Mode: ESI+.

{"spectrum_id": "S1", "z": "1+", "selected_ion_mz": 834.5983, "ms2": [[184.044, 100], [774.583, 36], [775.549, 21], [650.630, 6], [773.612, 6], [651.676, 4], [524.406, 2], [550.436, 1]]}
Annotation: Best ion formula, uncertain: C48H85NO8P+. This scan alone may not settle the call. Retention 20.5 min.

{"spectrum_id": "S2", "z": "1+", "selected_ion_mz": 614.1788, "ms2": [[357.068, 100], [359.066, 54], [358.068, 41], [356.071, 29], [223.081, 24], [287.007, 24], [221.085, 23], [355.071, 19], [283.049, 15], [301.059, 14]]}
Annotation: Formula candidates: C29H32N3O10S+ (score 0.11, explains 92%). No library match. Retention 20.7 min.

{"spectrum_id": "S3", "z": "1+", "selected_ion_mz": 832.5797, "ms2": [[649.518, 100], [146.982, 37, "C2H5NaO4P+"], [773.510, 16, "C43H75NaO8P+ loss of C3H9N"], [627.536, 14, "C41H71O4+"], [341.306, 7, "C21H41O3+"], [489.239, 4, "C25H39NaO6P+"], [832.584, 4, "precursor"], [469.270, 2], [203.180, 1]]}
Annotation: A weak lead: PC 38:4, C46H84NO8P, [M+Na]+. Confidence 0.50. Retention 21.0 min.

{"spectrum_id": "S4", "selected_ion_mz": 808.5820, "ms2": [[625.517, 100], [146.982, 65, "C2H5NaO4P+"], [749.510, 51, "C41H75NaO8P+ loss of C3H9N"], [603.536, 35, "C39H71O4+"], [808.585, 29, "precursor"], [184.074, 5], [467.255, 3], [504.347, 1], [265.253, 1], [526.328, 1]]}
Annotation: Best ion formula, uncertain: C44H84NNaO8P+. Confidence 0.64. Retention 21.1 min.

{"spectrum_id": "S5", "selected_ion_mz": 810.5995, "ms2": [[184.098, 100, "C9H14NO3+"], [750.600, 61], [751.569, 19], [630.674, 10], [626.605, 10], [749.768, 8], [627.633, 3], [648.702, 3], [632.804, 1], [625.692, 1]]}
Annotation: A weak lead: PC 38:4, C46H84NO8P, [M+H]+. This scan alone may not settle the call. Confidence 0.69. Retention 21.1 min.

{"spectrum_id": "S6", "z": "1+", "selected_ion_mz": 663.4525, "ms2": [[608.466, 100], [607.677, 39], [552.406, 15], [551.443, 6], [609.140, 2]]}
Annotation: The ion is C42H64O4P+. This scan alone may not settle the call. Much of the strong signal is not assigned to this ion. Retention 21.3 min.

{"spectrum_id": "S7", "z": "1+", "selected_ion_mz": 615.5343, "ms2": [[341.306, 100, "C21H41O3+"], [615.539, 46, "precursor"], [95.085, 38, "C7H11+"], [109.101, 27, "C8H13+"], [93.070, 25, "C7H9+"], [121.101, 24, "C9H13+"], [107.086, 20, "C8H11+"], [327.289, 20, "C20H39O3+"], [191.180, 17, "C14H23+"], [135.117, 16, "C10H15+"]]}
Annotation: Best ion formula, uncertain: C40H71O4+. Class: Glycerolipids. Confidence 0.87. Retention 21.6 min.

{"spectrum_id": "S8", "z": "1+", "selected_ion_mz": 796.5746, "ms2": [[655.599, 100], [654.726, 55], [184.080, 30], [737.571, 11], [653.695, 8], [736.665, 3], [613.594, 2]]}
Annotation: The ion is C45H81NO8P+. The selected precursor is its M+2 isotope peak. Retention 21.9 min.

{"spectrum_id": "S9", "z": "1+", "selected_ion_mz": 835.6669, "ms2": [[184.074, 100, "C5H15NO4P+"], [652.536, 23], [146.982, 13], [125.000, 5, "C2H6O4P+"], [630.555, 4], [653.541, 4], [651.531, 3], [776.529, 3], [185.077, 3], [341.306, 2]]}
Annotation: A weak lead: SM 44:5;O2, C49H91N2O6P, [M+H]+. This scan alone may not settle the call. Confidence 0.67. Retention 21.9 min.

{"spectrum_id": "S10", "selected_ion_mz": 834.5970, "ms2": [[651.533, 100], [775.526, 45, "C43H77NaO8P+ loss of C3H9N"], [652.537, 32], [146.982, 30, "C2H5NaO4P+"], [184.074, 25], [834.601, 23, "precursor"], [776.531, 16], [629.552, 14, "C41H73O4+"], [630.556, 4], [341.306, 4, "C21H41O3+"]]}
Annotation: Best ion formula, uncertain: C46H86NNaO8P+. Class: Glycerophospholipids. Confidence 0.59. Retention 22.0 min.

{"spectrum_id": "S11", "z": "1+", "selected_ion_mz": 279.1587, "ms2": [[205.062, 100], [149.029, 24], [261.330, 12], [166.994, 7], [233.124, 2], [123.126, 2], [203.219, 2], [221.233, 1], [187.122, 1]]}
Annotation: The ion is C16H23O4+. This scan alone may not settle the call. Much of the strong signal is not assigned to this ion. Retention 22.0 min.

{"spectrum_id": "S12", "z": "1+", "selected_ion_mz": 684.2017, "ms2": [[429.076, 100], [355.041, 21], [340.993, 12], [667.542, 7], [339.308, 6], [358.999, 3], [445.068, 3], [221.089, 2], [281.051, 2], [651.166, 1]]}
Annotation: Reads as siloxane background ion. This scan alone may not settle the call. Confidence 0.93. Retention 22.0 min.

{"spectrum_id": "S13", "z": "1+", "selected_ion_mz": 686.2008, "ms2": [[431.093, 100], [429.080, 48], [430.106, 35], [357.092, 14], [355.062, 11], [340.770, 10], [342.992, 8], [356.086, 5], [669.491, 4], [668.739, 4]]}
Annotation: Reads as siloxane background ion. This scan alone may not settle the call. Confidence 0.93. Retention 22.0 min.

{"spectrum_id": "S14", "z": "1+", "selected_ion_mz": 784.5811, "ms2": [[146.982, 100, "C2H5NaO4P+"], [184.074, 97], [601.518, 58], [579.536, 49, "C37H71O4+"], [725.511, 21, "C39H75NaO8P+ loss of C3H9N"], [602.521, 13], [580.540, 12], [784.584, 9, "precursor"], [726.515, 6], [441.239, 6, "C21H39NaO6P+"]]}
Annotation: Best ion formula, uncertain: C42H84NNaO8P+. Class: Glycerophospholipids. Confidence 0.63. Retention 22.1 min.

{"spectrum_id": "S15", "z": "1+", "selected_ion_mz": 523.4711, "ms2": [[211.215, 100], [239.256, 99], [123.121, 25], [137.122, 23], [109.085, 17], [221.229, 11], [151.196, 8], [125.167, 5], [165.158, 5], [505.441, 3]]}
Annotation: The ion is C33H63O4+. This scan alone may not settle the call. Retention 22.1 min.

{"spectrum_id": "S16", "z": "1+", "selected_ion_mz": 785.6520, "ms2": [[184.084, 100, "C8H12N2O3+•"], [726.616, 77, "C43H85NO5P+ loss of C2H5NO"], [727.593, 25], [767.749, 11], [768.821, 9], [602.598, 9], [725.663, 8], [185.077, 6], [603.704, 3], [601.602, 2]]}
Annotation: Probably SM 40:2;O2, C45H89N2O6P, as [M+H]+. This scan alone may not settle the call. Confidence 0.74. Retention 22.2 min.

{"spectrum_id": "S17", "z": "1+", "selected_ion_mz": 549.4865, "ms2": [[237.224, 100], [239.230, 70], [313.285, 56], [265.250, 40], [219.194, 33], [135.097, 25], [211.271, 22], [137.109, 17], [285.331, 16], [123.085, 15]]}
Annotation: The ion is C35H65O4+. This scan alone may not settle the call. Retention 22.3 min.

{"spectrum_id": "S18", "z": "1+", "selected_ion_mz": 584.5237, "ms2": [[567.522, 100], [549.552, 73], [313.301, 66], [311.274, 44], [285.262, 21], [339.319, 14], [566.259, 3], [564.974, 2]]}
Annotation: Best ion formula, uncertain: C35H70NO5+. Much of the strong signal is not assigned to this ion. Retention 22.3 min.

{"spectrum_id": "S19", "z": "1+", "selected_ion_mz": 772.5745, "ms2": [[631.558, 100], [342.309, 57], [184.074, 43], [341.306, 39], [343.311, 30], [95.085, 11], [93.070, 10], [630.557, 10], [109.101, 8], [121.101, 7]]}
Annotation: Best ion formula, uncertain: C43H81NO8P+. The selected precursor is its M+2 isotope peak. Confidence 0.65. Retention 22.3 min.

{"spectrum_id": "S20", "z": "1+", "selected_ion_mz": 811.6653, "ms2": [[752.634, 100, "C45H87NO5P+ loss of C2H5NO"], [184.052, 93], [753.604, 25, "C44H84NO6P+•"], [628.637, 14, "C43H82NO+"], [793.750, 13], [751.768, 12], [794.774, 7], [629.601, 4], [185.085, 4], [627.610, 2]]}
Annotation: A weak lead: SM 42:3;O2, C47H91N2O6P, [M+H]+. This scan alone may not settle the call. Confidence 0.65. Retention 22.3 min.

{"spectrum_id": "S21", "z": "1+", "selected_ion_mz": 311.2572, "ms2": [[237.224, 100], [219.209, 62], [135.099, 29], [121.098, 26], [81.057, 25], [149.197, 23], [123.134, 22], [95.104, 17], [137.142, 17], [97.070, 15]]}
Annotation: Best ion formula, uncertain: C19H35O3+. Much of the strong signal is not assigned to this ion. Retention 22.4 min.

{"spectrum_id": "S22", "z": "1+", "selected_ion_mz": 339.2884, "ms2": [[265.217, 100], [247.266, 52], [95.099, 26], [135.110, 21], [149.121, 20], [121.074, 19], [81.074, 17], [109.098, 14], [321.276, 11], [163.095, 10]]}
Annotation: Best ion formula, uncertain: C21H39O3+. Much of the strong signal is not assigned to this ion. Retention 22.4 min.

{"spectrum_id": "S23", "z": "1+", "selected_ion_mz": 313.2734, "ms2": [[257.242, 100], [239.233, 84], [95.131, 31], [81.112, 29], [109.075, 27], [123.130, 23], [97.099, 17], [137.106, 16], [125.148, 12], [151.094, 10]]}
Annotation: Best ion formula, uncertain: C19H37O3+. This scan alone may not settle the call. Much of the strong signal is not assigned to this ion. Retention 22.5 min.

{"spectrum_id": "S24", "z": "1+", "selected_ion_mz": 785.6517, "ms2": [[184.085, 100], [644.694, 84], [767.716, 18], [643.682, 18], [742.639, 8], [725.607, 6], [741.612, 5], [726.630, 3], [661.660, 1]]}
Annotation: Probably SM 40:2;O2, C45H89N2O6P, as [M+H]+. Confidence 0.81. Retention 22.6 min.

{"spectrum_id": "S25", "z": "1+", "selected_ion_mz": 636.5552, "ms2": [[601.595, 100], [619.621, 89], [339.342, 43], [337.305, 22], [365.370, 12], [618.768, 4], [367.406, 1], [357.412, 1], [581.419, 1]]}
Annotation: The ion is C39H74NO5+. This scan alone may not settle the call. Much of the strong signal is not assigned to this ion. Retention 22.8 min.

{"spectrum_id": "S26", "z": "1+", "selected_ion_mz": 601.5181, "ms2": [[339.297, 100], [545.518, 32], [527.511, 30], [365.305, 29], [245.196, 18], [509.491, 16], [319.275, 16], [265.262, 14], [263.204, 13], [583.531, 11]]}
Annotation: Best ion formula, uncertain: C39H69O4+. Much of the strong signal is not assigned to this ion. Retention 22.8 min.

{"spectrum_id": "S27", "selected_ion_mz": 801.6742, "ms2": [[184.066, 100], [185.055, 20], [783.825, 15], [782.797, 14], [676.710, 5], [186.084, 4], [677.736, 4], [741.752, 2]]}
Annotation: Best ion formula, uncertain: C46H92N2O6P+. The selected precursor is its M+2 isotope peak. Confidence 0.65. Retention 22.8 min.

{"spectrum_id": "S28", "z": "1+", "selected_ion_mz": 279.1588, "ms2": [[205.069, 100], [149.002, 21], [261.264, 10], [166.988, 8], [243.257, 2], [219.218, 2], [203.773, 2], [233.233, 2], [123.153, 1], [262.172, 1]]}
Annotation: Best ion formula, uncertain: C16H23O4+. This scan alone may not settle the call. Much of the strong signal is not assigned to this ion. Retention 22.8 min.

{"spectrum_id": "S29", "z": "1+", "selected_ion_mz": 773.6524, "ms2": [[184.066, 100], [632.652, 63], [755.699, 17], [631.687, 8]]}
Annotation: Best ion formula, uncertain: C44H90N2O6P+. Retention 22.8 min.

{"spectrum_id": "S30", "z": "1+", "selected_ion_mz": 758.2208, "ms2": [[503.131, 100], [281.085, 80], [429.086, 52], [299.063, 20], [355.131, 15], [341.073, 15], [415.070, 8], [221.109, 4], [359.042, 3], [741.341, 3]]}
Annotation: Reads as siloxane background ion. This scan alone may not settle the call. Confidence 0.93. Retention 22.9 min.

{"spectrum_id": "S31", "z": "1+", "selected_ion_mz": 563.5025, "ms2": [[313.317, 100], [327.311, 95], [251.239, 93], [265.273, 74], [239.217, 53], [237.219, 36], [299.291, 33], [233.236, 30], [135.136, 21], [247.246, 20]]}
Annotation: The ion is C36H67O4+. This scan alone may not settle the call. Retention 22.9 min.

{"spectrum_id": "S32", "z": "1+", "selected_ion_mz": 825.6849, "ms2": [[184.076, 100, "C12H10NO+"], [766.615, 34, "C45H85NO6P+ loss of C3H9N"], [807.698, 22], [765.633, 12], [684.640, 11, "C42H87NO3P+"], [796.006, 7], [796.638, 4], [642.619, 3], [641.674, 1]]}
Annotation: A weak lead: SM 43:3;O2, C48H93N2O6P, [M+H]+. This scan alone may not settle the call. Confidence 0.68. Retention 23.0 min.

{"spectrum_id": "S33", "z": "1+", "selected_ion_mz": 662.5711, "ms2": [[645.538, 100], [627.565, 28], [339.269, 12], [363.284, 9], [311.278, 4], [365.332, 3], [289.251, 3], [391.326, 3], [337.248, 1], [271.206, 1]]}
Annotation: Best ion formula, uncertain: C41H76NO5+. Retention 23.0 min.

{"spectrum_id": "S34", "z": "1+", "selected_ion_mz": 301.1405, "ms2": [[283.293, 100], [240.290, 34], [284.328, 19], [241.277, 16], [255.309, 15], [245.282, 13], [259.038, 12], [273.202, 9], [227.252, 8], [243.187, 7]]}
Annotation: The ion is C16H22NaO4+. Another ion of the same compound would help confirm this. Much of the strong signal is not assigned to this ion. Retention 23.1 min.

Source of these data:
Organism: Homo sapiens
MS platform: LTQ Orbitrap Velos
Method: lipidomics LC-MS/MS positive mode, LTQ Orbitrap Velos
Treatment: Ebola virus infection
Time: 48 h
Material: hepatocarcinoma cell line cells
Extract: chloroform/methanol lipid phase (MPLEx)
Study: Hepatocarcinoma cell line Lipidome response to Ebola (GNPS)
Tags: omics, lipidomics, Ebola
